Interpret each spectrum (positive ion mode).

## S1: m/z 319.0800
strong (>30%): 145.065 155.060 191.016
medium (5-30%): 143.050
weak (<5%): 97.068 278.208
Likely formula C20H14O2S ([M+H]+, ion C20H15O2S+). Confidence 0.92. It comes off at 4454 s.
Peaks:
143.050 C10H7O+
145.065 C10H9O+
191.016 C10H7O2S+
Possible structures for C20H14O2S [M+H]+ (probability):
2-naphthalen-2-ylsulfonylnaphthalene, O=S(=O)(c1ccc2ccccc2c1)c1ccc2ccccc2c1: 0.18
1-naphthalen-1-ylsulfonylnaphthalene, O=S(=O)(c1cccc2ccccc12)c1cccc2ccccc12: 0.15
2-naphthalen-1-ylsulfonylnaphthalene, O=S(=O)(c1ccc2ccccc2c1)c1cccc2ccccc12: 0.10
none of these: 0.57

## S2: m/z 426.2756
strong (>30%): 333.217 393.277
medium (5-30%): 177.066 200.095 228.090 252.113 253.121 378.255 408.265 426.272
Precursor loses H2O to 408.265. No confident formula. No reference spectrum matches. It comes off at 4457 s.

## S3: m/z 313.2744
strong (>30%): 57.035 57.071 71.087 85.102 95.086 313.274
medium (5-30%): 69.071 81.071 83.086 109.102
Probably MG 16:0, C19H38O4, as [M+H-H2O]+. Confidence 0.84. It comes off at 4466 s.
Peaks:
57.035 C3H5O+
57.071 C4H9+
69.071 C5H9+
71.087 C5H11+
81.071 C6H9+
83.086 C6H11+
85.102 C6H13+
95.086 C7H11+
109.102 C8H13+
313.274 precursor

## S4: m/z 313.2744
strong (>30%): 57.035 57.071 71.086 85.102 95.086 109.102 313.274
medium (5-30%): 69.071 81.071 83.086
Low-mass fragments fit 109.102 C8H13+, 95.086 C7H11+, 85.102 C6H13+, 83.086 C6H11+, 81.071 C6H9+, 71.086 C5H11+, 69.071 C5H9+. No confident formula. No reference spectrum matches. It comes off at 4463 s.

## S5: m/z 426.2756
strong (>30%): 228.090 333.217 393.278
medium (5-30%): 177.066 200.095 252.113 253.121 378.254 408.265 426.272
Precursor loses H2O to 408.265. No confident formula. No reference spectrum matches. It comes off at 4458 s.

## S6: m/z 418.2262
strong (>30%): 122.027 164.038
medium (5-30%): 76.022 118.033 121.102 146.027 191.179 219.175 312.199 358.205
Best ion formula, uncertain: C20H36NO6S+. Confidence 0.59. It comes off at 4479 s.
Peaks:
76.022 C2H6NS+
118.033 C4H8NOS+
121.102 C9H13+
122.027 C3H8NO2S+
146.027 C5H8NO2S+
164.038 C5H10NO3S+
312.199 C20H26NO2+

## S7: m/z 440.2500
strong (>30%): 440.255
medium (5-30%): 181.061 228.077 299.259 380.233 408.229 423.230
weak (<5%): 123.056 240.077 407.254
Low-mass fragments fit 123.056 C6H7N2O+. No confident formula. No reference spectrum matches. It comes off at 4452 s.

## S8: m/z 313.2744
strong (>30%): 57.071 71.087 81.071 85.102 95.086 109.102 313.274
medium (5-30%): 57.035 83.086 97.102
Probably MG 16:0, C19H38O4, as [M+H-H2O]+. Confidence 0.84. It comes off at 4464 s.
Peaks:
57.035 C3H5O+
57.071 C4H9+
71.087 C5H11+
81.071 C6H9+
83.086 C6H11+
85.102 C6H13+
95.086 C7H11+
97.102 C7H13+
109.102 C8H13+
313.274 precursor

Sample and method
Sample origin: Streptomyces coelicolor
Mass spectrometer: Diones UltiMate 3000
Preparation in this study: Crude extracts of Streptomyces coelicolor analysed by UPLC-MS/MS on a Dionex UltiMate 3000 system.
Data set: Streptomyces data August 2019
MassIVE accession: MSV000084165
